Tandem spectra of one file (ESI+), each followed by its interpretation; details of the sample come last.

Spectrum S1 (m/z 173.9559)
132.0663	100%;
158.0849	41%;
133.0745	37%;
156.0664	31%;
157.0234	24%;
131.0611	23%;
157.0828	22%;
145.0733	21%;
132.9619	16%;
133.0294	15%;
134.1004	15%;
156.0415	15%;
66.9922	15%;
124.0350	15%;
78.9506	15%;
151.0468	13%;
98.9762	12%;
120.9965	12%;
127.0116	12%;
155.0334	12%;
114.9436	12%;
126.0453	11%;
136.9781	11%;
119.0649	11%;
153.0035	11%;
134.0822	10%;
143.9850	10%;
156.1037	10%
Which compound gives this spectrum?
Formula: undetermined. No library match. Observed at 1.3 min.

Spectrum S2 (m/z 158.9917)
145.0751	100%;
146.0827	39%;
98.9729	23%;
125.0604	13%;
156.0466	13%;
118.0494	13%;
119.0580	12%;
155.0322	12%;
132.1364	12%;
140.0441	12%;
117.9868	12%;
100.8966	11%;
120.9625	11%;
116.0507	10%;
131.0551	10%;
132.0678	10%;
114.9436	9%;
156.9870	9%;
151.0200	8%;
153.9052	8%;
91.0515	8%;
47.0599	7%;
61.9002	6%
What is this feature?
Formula: undetermined. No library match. Observed at 1.6 min.

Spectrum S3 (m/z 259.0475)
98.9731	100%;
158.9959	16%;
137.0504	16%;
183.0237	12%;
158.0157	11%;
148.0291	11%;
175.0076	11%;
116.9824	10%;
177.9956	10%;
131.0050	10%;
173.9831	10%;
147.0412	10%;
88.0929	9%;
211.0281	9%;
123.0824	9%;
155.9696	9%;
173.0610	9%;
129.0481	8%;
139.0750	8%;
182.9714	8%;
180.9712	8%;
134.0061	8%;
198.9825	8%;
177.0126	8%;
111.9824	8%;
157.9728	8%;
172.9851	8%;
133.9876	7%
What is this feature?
Tentative formulas, best first: C8H11N4O4S+, score 0.15; C9H12N2O5P+, score 0.12. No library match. Observed at 2.1 min.

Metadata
Acquired on: impact
Sample: method: injection 10 uL; extract: aerosol headspace collection; material: sea spray aerosol
Study: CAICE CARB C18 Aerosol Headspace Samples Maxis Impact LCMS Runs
